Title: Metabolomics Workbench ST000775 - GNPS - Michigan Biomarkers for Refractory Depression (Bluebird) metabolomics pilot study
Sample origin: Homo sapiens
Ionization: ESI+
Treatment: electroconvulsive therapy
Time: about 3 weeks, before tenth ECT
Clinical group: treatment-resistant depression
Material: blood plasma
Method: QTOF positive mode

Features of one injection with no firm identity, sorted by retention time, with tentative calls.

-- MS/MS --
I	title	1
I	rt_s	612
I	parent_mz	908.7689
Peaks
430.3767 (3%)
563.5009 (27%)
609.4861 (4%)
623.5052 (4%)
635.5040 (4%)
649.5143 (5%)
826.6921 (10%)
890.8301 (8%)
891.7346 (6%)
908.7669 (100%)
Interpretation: Best ion formula, uncertain: C58H102NO6+.
Fragment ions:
  563.5009 = C36H67O4+
  609.4861 = C40H65O4+
  623.5052 = C41H67O4+
  635.5040 = C42H67O4+
  826.6921 = C52H92NO6+
  908.7669 = C58H102NO6+ precursor

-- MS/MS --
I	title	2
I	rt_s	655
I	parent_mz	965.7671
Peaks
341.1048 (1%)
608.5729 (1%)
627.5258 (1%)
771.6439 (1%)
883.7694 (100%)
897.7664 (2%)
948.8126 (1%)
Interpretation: Best ion formula, uncertain: C56H106N2O8P+.

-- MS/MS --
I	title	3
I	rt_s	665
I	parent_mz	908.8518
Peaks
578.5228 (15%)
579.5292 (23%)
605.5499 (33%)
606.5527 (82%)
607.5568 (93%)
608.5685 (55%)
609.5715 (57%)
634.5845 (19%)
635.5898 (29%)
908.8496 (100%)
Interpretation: Composition C57H112NO6+; not identified further. What was isolated is the M+2 isotope of that ion.

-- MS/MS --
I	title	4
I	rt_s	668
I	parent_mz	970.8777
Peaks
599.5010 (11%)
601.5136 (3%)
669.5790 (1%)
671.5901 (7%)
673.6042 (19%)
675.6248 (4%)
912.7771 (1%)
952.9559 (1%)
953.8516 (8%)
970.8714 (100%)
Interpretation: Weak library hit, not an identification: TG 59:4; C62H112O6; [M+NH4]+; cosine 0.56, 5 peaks. No confident formula. Mass differences fit NH3 to 953.8516.

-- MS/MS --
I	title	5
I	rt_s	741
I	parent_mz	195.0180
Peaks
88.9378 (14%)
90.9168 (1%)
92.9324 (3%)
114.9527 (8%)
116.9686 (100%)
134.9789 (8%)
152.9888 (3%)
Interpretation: Likely inorganic or metal-containing ion.

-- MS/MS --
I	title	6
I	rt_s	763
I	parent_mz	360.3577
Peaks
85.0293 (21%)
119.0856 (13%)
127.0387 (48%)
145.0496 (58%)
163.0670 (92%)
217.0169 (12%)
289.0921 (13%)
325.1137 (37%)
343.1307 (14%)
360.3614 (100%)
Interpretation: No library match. No confident formula. Low-mass fragments fit 119.0856 C9H11+, 85.0293 C4H5O2+.

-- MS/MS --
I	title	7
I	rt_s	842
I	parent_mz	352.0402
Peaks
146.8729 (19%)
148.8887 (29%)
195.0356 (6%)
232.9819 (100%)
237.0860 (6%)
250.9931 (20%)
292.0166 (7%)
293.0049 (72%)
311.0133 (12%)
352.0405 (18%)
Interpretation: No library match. Formula candidates: C13H10N3O9+ (54% of fragment height); C14H14N3O4S2+ (56% of fragment height).

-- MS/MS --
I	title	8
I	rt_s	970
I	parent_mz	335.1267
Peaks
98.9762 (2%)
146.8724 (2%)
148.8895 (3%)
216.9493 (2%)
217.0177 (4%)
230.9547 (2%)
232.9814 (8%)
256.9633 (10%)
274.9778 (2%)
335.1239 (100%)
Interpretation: Best ion formula, uncertain: C19H20NaO4+. This ion alone may not settle the call.
